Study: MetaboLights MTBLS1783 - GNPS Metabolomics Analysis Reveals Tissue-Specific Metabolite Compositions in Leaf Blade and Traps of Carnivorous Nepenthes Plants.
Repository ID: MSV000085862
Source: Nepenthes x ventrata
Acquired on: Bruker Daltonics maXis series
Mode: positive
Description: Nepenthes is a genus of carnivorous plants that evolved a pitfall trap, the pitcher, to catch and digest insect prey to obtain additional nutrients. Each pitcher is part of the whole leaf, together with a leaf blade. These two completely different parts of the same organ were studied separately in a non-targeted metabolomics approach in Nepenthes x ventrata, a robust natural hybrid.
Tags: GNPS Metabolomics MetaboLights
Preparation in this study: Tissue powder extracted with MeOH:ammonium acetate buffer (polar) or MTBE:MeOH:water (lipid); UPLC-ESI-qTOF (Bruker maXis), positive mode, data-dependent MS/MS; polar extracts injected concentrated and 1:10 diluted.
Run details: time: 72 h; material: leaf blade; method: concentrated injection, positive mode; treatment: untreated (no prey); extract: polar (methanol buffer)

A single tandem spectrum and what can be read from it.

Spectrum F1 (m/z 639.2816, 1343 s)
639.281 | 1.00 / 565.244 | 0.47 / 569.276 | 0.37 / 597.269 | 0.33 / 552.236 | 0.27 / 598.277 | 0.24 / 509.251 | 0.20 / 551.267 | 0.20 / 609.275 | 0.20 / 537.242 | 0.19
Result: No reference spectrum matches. No confident formula. Losses from the precursor: C2H2O to 597.269.
